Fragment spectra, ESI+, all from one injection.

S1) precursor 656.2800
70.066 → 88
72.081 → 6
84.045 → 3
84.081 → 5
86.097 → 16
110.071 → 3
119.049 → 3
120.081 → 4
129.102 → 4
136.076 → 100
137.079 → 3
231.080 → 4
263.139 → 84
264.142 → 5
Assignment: Fragments with one fitting formula: 136.076 C8H10NO+, 86.097 C5H12N+, 84.081 C5H10N+, 72.081 C4H10N+, 70.066 C4H8N+. Commonly read as 136.076 (tyrosine immonium), 86.097 (leucine or isoleucine immonium), 70.066 (proline immonium), though other structures fit. RT = 227 s

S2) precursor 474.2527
70.066 → 5 (C4H8N+)
71.086 → 10 (C5H11+)
76.022 → 5 (C2H6NS+)
81.070 → 5 (C6H9+)
85.011 → 5 (C4H5S+)
86.006 → 9 (C3H4NS+)
86.097 → 13 (C5H12N+)
99.080 → 12 (C6H11O+)
102.037 → 19 (C4H8NS+)
131.016 → 19 (C5H7O2S+)
132.012 → 100 (C4H6NO2S+)
133.101 → 5 (C10H13+)
148.043 → 88 (C5H10NO2S+)
157.101 → 7 (C12H13+)
175.112 → 9 (C12H15O+)
176.038 → 12 (C6H10NO3S+)
263.201 → 7 (C17H27O2+)
289.216 → 5 (C19H29O2+)
291.196 → 8 (C18H27O3+)
420.223 → 5
438.232 → 15 (C23H36NO5S+)
456.242 → 6 (C23H38NO6S+)
Assignment: Ion C23H40NO7S+, likely [M+H]+ of C23H39NO7S; structure open. Likely class: Carboxylic acids and derivatives. RT = 228 s

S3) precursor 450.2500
67.055 → 13 (C5H7+)
83.086 → 14 (C6H11+)
86.097 → 14 (C5H12N+)
95.049 → 17 (C6H7O+)
109.102 → 22 (C8H13+)
122.027 → 81 (C3H8NO2S+)
125.096 → 15 (C8H13O+)
126.022 → 19 (C2H8NO3S+)
133.101 → 25 (C10H13+)
135.117 → 16 (C10H15+)
147.117 → 36 (C11H15+)
149.133 → 14 (C11H17+)
151.112 → 23 (C10H15O+)
155.107 → 13 (C9H15O2+)
157.123 → 32 (C9H17O2+)
161.133 → 28 (C12H17+)
173.118 → 43 (C9H17O3+)
175.112 → 21 (C12H15O+)
193.123 → 49 (C12H17O2+)
211.133 → 100 (C12H19O3+)
229.144 → 19 (C12H21O4+)
293.212 → 33 (C18H29O3+)
Assignment: Ion C21H40NO7S+, likely [M+H]+ of C21H39NO7S; structure open. A better scan would help confirm this. RT = 234 s

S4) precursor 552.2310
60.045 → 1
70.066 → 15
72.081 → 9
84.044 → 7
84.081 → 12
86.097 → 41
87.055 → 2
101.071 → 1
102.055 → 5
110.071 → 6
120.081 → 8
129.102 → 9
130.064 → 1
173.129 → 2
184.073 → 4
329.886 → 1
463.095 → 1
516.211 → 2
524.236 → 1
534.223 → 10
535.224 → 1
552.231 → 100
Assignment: Neutral losses: H2O to 534.223. Fragments with one fitting formula: 173.129 C8H17N2O2+, 129.102 C6H13N2O+, 120.081 C8H10N+, 110.071 C5H8N3+, 102.055 C4H8NO2+, 87.055 C3H7N2O+, 86.097 C5H12N+, 84.081 C5H10N+, 84.044 C4H6NO+, 72.081 C4H10N+, 70.066 C4H8N+. Commonly read as 120.081 (phenylalanine immonium), 84.081 (lysine or pipecolate immonium), 84.044 (glutamate or glutamine fragment), though other structures fit. Ranked ion formulas (unconfirmed): C27H35N3NaO8+ 0.18. RT = 236 s

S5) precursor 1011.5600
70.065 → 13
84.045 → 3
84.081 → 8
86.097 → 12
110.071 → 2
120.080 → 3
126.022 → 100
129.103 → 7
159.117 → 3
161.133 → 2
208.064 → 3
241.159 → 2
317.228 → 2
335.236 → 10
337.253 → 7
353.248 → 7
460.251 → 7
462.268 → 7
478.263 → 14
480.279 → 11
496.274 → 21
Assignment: Fragments with one fitting formula: 129.103 C6H13N2O+, 86.097 C5H12N+, 84.081 C5H10N+, 70.065 C4H8N+. RT = 236 s

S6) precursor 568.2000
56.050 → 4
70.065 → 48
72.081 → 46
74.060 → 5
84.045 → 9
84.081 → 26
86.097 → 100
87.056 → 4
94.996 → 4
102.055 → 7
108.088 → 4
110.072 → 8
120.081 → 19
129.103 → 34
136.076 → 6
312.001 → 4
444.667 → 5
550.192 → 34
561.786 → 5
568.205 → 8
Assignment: Fragments with one fitting formula: 136.076 C8H10NO+, 129.103 C6H13N2O+, 120.081 C8H10N+, 110.072 C5H8N3+, 102.055 C4H8NO2+, 86.097 C5H12N+, 84.081 C5H10N+, 84.045 C4H6NO+, 72.081 C4H10N+, 70.065 C4H8N+. Commonly read as 120.081 (phenylalanine immonium), 86.097 (leucine or isoleucine immonium), 84.081 (lysine or pipecolate immonium), though other structures fit. RT = 236 s

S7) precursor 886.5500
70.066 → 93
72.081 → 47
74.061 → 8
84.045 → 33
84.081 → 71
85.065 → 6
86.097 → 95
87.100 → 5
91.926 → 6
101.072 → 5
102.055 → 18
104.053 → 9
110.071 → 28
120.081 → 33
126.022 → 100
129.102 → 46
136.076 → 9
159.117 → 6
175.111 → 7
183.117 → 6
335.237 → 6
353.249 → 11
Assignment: Fragments with one fitting formula: 159.117 C12H15+, 136.076 C8H10NO+, 129.102 C6H13N2O+, 120.081 C8H10N+, 110.071 C5H8N3+, 102.055 C4H8NO2+, 101.072 C4H9N2O+, 86.097 C5H12N+, 85.065 C5H9O+, 84.081 C5H10N+, 84.045 C4H6NO+, 74.061 C3H8NO+, 72.081 C4H10N+, 70.066 C4H8N+. Commonly read as 120.081 (phenylalanine immonium), 110.071 (histidine immonium), 86.097 (leucine or isoleucine immonium), though other structures fit. RT = 237 s

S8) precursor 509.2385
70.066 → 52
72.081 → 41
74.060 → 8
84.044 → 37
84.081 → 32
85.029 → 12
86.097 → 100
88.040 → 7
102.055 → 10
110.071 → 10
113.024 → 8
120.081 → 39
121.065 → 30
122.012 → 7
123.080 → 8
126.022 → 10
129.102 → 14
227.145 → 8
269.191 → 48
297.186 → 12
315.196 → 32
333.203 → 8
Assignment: Fragments with one fitting formula: 129.102 C6H13N2O+, 121.065 C8H9O+, 120.081 C8H10N+, 113.024 C5H5O3+, 110.071 C5H8N3+, 102.055 C4H8NO2+, 88.040 C3H6NO2+, 86.097 C5H12N+, 85.029 C4H5O2+, 84.081 C5H10N+, 84.044 C4H6NO+, 74.060 C3H8NO+, 72.081 C4H10N+, 70.066 C4H8N+. Commonly read as 120.081 (phenylalanine immonium), 86.097 (leucine or isoleucine immonium), 84.081 (lysine or pipecolate immonium), though other structures fit. RT = 238 s

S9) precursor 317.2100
71.049 → 7 (C4H7O+)
84.870 → 6
87.044 → 36 (C4H7O2+)
93.070 → 8 (C7H9+)
111.044 → 7 (C6H7O2+)
117.070 → 33 (C9H9+)
119.085 → 14 (C9H11+)
122.118 → 7
128.133 → 6
131.086 → 33 (C10H11+)
133.102 → 10 (C10H13+)
145.102 → 11 (C11H13+)
173.133 → 10 (C13H17+)
175.148 → 9 (C13H19+)
187.148 → 100 (C14H19+)
203.182 → 6
253.198 → 10
299.201 → 38 (C20H27O2+)
317.211 → 53 (C20H29O3+ (precursor))
Assignment: Ion formula probably C20H29O3+. RT = 240 s

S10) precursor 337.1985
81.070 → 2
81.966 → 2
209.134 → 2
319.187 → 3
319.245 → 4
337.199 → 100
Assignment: Ion formula probably C17H30NaO5+. RT = 243 s

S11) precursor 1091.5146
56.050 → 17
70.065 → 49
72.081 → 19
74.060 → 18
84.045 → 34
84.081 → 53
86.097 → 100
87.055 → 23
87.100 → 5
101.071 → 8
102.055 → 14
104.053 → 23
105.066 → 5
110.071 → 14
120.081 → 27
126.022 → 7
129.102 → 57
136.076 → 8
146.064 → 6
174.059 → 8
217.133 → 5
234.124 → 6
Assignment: Fragments with one fitting formula: 136.076 C8H10NO+, 129.102 C6H13N2O+, 120.081 C8H10N+, 110.071 C5H8N3+, 105.066 C3H9N2O2+, 102.055 C4H8NO2+, 101.071 C4H9N2O+, 87.055 C3H7N2O+, 86.097 C5H12N+, 84.081 C5H10N+, 84.045 C4H6NO+, 74.060 C3H8NO+, 72.081 C4H10N+, 70.065 C4H8N+, 56.050 C3H6N+. Commonly read as 120.081 (phenylalanine immonium), 86.097 (leucine or isoleucine immonium), 84.081 (lysine or pipecolate immonium), though other structures fit. RT = 252 s

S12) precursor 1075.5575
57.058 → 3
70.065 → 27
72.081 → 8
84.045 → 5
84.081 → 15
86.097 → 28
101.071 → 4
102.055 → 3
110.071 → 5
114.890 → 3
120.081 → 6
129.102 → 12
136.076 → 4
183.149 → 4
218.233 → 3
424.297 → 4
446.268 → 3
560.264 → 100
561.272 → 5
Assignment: Fragments with one fitting formula: 120.081 C8H10N+, 110.071 C5H8N3+, 86.097 C5H12N+, 84.081 C5H10N+, 84.045 C4H6NO+, 72.081 C4H10N+, 70.065 C4H8N+. Commonly read as 86.097 (leucine or isoleucine immonium), 84.081 (lysine or pipecolate immonium), 70.065 (proline immonium), though other structures fit. RT = 254 s

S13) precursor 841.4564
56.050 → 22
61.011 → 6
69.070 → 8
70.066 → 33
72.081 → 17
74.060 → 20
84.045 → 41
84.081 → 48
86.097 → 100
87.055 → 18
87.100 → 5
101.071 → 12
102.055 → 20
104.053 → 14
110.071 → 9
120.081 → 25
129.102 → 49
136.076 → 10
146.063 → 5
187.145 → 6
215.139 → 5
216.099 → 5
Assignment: Fragments with one fitting formula: 136.076 C8H10NO+, 129.102 C6H13N2O+, 120.081 C8H10N+, 110.071 C5H8N3+, 102.055 C4H8NO2+, 101.071 C4H9N2O+, 87.055 C3H7N2O+, 86.097 C5H12N+, 84.081 C5H10N+, 84.045 C4H6NO+, 74.060 C3H8NO+, 72.081 C4H10N+, 70.066 C4H8N+, 69.070 C5H9+, 56.050 C3H6N+. Commonly read as 120.081 (phenylalanine immonium), 86.097 (leucine or isoleucine immonium), 84.081 (lysine or pipecolate immonium), though other structures fit. RT = 255 s

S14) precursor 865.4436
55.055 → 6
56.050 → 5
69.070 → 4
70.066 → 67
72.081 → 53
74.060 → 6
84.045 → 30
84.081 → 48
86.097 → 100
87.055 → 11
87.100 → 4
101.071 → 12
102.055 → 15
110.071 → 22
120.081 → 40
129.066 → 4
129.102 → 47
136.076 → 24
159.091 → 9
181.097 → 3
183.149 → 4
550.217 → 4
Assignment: Fragments with one fitting formula: 159.091 C10H11N2+, 136.076 C8H10NO+, 129.102 C6H13N2O+, 120.081 C8H10N+, 110.071 C5H8N3+, 102.055 C4H8NO2+, 101.071 C4H9N2O+, 87.055 C3H7N2O+, 86.097 C5H12N+, 84.081 C5H10N+, 84.045 C4H6NO+, 74.060 C3H8NO+, 72.081 C4H10N+, 70.066 C4H8N+, 55.055 C4H7+. Commonly read as 136.076 (tyrosine immonium), 120.081 (phenylalanine immonium), 110.071 (histidine immonium), though other structures fit. RT = 255 s

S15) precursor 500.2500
85.029 → 4 (C4H5O2+)
86.097 → 8
126.022 → 30
128.018 → 7
141.018 → 16 (C6H5O4+)
151.076 → 100 (C9H11O2+)
175.076 → 13 (C11H11O2+)
177.091 → 6 (C11H13O2+)
191.107 → 37 (C12H15O2+)
203.107 → 5 (C13H15O2+)
228.146 → 5
261.185 → 5 (C17H25O2+)
271.170 → 16 (C18H23O2+)
289.180 → 64 (C18H25O3+)
290.185 → 5
291.084 → 5
307.192 → 10 (C18H27O4+)
320.247 → 7
337.251 → 5
338.256 → 12
463.270 → 12
464.271 → 7
Assignment: Ion C24H38NO10+, likely [M+NH4]+ of C24H34O10; structure open. RT = 256 s

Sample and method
Organism or sample type: Mus musculus
Mass spectrometer: Q Exactive
Extract: methanol-water (1:1)
Method: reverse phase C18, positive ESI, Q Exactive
Title: ABX 3D Mouse Plates 1-16
